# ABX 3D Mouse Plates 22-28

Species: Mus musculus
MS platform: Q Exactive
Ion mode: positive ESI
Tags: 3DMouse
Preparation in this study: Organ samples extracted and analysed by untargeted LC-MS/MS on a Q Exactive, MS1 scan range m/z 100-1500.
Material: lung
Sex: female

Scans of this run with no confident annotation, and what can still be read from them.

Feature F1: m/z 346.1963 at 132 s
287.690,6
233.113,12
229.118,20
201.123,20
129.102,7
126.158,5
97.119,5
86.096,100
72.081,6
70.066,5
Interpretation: [M+H]+ of C15H27N3O6; a weak lead is Leu-Asp-Val, CC(C)CC(N)C(=O)NC(CC(=O)O)C(=O)NC(C(=O)O)C(C)C or something close to it.
Ranked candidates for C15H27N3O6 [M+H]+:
  Leu-Asp-Val, CC(C)CC(N)C(=O)NC(CC(=O)O)C(=O)NC(C(=O)O)C(C)C (0.22)
  Ile-Asp-Val, CCC(C)C(N)C(=O)NC(CC(=O)O)C(=O)NC(C(=O)O)C(C)C (0.04)
  something else (0.74)
Peak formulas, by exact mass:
  70.066 C4H8N+
  72.081 C4H10N+
  86.096 C5H12N+
  129.102 C6H13N2O+
  201.123 C9H17N2O3+
  229.118 C10H17N2O4+
  233.113 C9H17N2O5+

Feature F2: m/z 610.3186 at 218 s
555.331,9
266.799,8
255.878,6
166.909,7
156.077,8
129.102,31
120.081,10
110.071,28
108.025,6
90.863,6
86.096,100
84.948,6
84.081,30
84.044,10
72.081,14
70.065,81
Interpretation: Low-mass fragments fit 156.077 C6H10N3O2+, 129.102 C6H13N2O+, 110.071 C5H8N3+, 86.096 C5H12N+, 84.081 C5H10N+, 84.044 C4H6NO+, 72.081 C4H10N+, 70.065 C4H8N+.

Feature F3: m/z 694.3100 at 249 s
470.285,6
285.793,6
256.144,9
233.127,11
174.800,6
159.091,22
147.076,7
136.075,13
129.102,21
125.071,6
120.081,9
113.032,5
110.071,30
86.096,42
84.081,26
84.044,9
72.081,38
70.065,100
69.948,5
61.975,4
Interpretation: Low-mass fragments fit 159.091 C10H11N2+, 147.076 C5H11N2O3+, 136.075 C8H10NO+, 129.102 C6H13N2O+, 125.071 C6H9N2O+, 120.081 C8H10N+, 110.071 C5H8N3+, 86.096 C5H12N+, 84.081 C5H10N+, 84.044 C4H6NO+, 72.081 C4H10N+, 70.065 C4H8N+. Tentative formulas, best first: C40H44N3O8+ 0.09.

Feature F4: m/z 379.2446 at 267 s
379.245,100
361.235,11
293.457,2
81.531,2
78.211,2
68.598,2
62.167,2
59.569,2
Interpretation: Best ion formula, uncertain: C20H36NaO5+. A better scan would help confirm this.
Peak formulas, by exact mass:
  361.235 C20H34NaO4+ (H2O lost)
  379.245 C20H36NaO5+ (precursor)

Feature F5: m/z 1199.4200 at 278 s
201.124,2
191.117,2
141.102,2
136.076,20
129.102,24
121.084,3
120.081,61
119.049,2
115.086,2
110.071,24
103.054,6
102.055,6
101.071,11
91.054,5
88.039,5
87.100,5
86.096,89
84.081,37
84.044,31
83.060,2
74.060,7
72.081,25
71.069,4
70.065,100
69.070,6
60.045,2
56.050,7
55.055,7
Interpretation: Low-mass fragments fit 136.076 C8H10NO+, 129.102 C6H13N2O+, 120.081 C8H10N+, 110.071 C5H8N3+, 103.054 C8H7+, 102.055 C4H8NO2+, 101.071 C4H9N2O+, 91.054 C7H7+, 88.039 C3H6NO2+, 86.096 C5H12N+, 84.081 C5H10N+, 84.044 C4H6NO+, 74.060 C3H8NO+, 72.081 C4H10N+, 70.065 C4H8N+, 69.070 C5H9+, 56.050 C3H6N+, 55.055 C4H7+.

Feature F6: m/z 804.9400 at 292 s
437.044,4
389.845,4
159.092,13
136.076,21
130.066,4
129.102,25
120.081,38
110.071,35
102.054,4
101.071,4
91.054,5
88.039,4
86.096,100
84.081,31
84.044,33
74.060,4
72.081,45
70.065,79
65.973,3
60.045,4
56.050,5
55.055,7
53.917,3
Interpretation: Low-mass fragments fit 159.092 C10H11N2+, 136.076 C8H10NO+, 129.102 C6H13N2O+, 120.081 C8H10N+, 110.071 C5H8N3+, 91.054 C7H7+, 86.096 C5H12N+, 84.081 C5H10N+, 84.044 C4H6NO+, 72.081 C4H10N+, 70.065 C4H8N+, 55.055 C4H7+.

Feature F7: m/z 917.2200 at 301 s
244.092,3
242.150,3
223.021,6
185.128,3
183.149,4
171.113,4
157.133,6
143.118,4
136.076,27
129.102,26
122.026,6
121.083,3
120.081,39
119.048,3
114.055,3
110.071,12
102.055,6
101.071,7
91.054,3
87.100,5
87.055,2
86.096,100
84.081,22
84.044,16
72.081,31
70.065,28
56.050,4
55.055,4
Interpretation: Low-mass fragments fit 157.133 C8H17N2O+, 136.076 C8H10NO+, 129.102 C6H13N2O+, 120.081 C8H10N+, 110.071 C5H8N3+, 102.055 C4H8NO2+, 101.071 C4H9N2O+, 86.096 C5H12N+, 84.081 C5H10N+, 84.044 C4H6NO+, 72.081 C4H10N+, 70.065 C4H8N+.

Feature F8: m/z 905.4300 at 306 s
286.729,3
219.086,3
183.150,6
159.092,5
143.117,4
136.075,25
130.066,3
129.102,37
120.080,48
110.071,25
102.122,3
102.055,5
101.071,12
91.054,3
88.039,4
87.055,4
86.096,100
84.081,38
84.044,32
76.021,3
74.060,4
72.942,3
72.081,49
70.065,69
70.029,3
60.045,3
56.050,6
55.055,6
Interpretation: Low-mass fragments fit 136.075 C8H10NO+, 129.102 C6H13N2O+, 120.080 C8H10N+, 110.071 C5H8N3+, 102.055 C4H8NO2+, 101.071 C4H9N2O+, 86.096 C5H12N+, 84.081 C5H10N+, 84.044 C4H6NO+, 72.081 C4H10N+, 70.065 C4H8N+, 56.050 C3H6N+, 55.055 C4H7+.

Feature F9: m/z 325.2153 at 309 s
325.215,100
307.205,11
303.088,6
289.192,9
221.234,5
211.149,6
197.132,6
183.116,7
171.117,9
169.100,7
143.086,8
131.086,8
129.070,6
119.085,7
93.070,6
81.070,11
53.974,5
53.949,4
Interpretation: Likely Iloprost, CC#CCC(C)C(O)C=CC1C(O)CC2CC(=CCCCC(=O)O)CC21 (C22H32O4, [M+H-2H2O]+). Class: Fatty Acyls.
Ranked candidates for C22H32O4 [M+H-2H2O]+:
  Iloprost, CC#CCC(C)C(O)C=CC1C(O)CC2CC(=CCCCC(=O)O)CC21 (0.75)
  something else (0.25)
Peak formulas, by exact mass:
  81.070 C6H9+
  93.070 C7H9+
  119.085 C9H11+
  129.070 C10H9+
  131.086 C10H11+
  143.086 C11H11+
  169.100 C13H13+
  171.117 C13H15+
  183.116 C14H15+
  197.132 C15H17+
  211.149 C16H19+
  307.205 C22H27O+ (H2O lost)
  325.215 C22H29O2+ (precursor)

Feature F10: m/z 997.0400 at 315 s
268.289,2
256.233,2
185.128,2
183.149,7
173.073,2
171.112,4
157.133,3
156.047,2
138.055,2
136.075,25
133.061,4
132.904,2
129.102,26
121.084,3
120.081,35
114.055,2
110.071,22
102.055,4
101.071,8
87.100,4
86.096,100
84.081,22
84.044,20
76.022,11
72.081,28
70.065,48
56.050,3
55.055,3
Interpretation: Low-mass fragments fit 136.075 C8H10NO+, 129.102 C6H13N2O+, 120.081 C8H10N+, 110.071 C5H8N3+, 101.071 C4H9N2O+, 86.096 C5H12N+, 84.081 C5H10N+, 84.044 C4H6NO+, 72.081 C4H10N+, 70.065 C4H8N+.

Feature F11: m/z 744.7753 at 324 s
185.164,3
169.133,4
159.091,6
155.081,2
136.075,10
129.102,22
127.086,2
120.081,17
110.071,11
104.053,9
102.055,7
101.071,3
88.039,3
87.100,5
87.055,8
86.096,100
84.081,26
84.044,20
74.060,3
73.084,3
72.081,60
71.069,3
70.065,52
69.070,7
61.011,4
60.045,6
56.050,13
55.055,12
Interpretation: Low-mass fragments fit 159.091 C10H11N2+, 136.075 C8H10NO+, 129.102 C6H13N2O+, 120.081 C8H10N+, 110.071 C5H8N3+, 102.055 C4H8NO2+, 87.055 C3H7N2O+, 86.096 C5H12N+, 84.081 C5H10N+, 84.044 C4H6NO+, 72.081 C4H10N+, 70.065 C4H8N+, 69.070 C5H9+, 60.045 C2H6NO+, 56.050 C3H6N+, 55.055 C4H7+.

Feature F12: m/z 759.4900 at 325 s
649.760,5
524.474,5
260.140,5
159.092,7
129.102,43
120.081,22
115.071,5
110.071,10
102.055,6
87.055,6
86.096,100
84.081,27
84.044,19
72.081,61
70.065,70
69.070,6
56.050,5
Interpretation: Low-mass fragments fit 159.092 C10H11N2+, 129.102 C6H13N2O+, 120.081 C8H10N+, 110.071 C5H8N3+, 102.055 C4H8NO2+, 87.055 C3H7N2O+, 86.096 C5H12N+, 84.081 C5H10N+, 84.044 C4H6NO+, 72.081 C4H10N+, 70.065 C4H8N+, 69.070 C5H9+, 56.050 C3H6N+.

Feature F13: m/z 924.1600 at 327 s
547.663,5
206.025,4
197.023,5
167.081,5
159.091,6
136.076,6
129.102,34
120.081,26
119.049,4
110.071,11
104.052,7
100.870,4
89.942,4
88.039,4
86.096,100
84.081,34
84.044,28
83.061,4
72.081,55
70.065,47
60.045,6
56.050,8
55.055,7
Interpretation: Low-mass fragments fit 159.091 C10H11N2+, 136.076 C8H10NO+, 129.102 C6H13N2O+, 120.081 C8H10N+, 110.071 C5H8N3+, 86.096 C5H12N+, 84.081 C5H10N+, 84.044 C4H6NO+, 72.081 C4H10N+, 70.065 C4H8N+, 60.045 C2H6NO+, 56.050 C3H6N+, 55.055 C4H7+.

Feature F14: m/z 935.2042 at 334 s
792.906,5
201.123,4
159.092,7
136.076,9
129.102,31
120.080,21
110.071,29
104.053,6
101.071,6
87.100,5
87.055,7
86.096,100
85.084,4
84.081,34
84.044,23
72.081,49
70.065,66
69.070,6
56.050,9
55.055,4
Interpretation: Low-mass fragments fit 159.092 C10H11N2+, 136.076 C8H10NO+, 129.102 C6H13N2O+, 120.080 C8H10N+, 110.071 C5H8N3+, 101.071 C4H9N2O+, 87.055 C3H7N2O+, 86.096 C5H12N+, 84.081 C5H10N+, 84.044 C4H6NO+, 72.081 C4H10N+, 70.065 C4H8N+, 69.070 C5H9+, 56.050 C3H6N+.

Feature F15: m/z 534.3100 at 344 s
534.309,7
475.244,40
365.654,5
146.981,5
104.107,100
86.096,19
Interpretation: Low-mass fragments fit 104.107 C5H14NO+, 86.096 C5H12N+.

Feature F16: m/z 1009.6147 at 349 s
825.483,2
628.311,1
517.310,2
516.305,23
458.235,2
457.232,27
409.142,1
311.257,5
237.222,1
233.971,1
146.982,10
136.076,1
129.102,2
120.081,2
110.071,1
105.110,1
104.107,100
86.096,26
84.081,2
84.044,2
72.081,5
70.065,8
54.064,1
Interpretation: Low-mass fragments fit 104.107 C5H14NO+, 86.096 C5H12N+, 70.065 C4H8N+.

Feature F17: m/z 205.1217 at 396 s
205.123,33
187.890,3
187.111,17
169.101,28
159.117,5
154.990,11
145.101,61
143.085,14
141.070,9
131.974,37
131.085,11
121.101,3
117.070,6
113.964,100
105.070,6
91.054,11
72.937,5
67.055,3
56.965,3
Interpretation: Ion formula C13H17O2+; adduct and structure open.

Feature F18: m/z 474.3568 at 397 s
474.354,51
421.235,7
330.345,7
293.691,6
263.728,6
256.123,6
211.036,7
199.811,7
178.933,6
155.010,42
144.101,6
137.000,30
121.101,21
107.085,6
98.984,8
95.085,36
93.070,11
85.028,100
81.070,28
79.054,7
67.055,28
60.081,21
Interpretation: Low-mass fragments fit 121.101 C9H13+, 107.085 C8H11+, 95.085 C7H11+, 93.070 C7H9+, 85.028 C4H5O2+, 81.070 C6H9+, 79.054 C6H7+, 67.055 C5H7+, 60.081 C3H10N+.

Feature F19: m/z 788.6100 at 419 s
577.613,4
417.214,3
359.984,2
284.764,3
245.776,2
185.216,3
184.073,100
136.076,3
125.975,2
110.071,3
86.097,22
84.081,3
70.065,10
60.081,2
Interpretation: Low-mass fragments fit 86.097 C5H12N+, 70.065 C4H8N+.
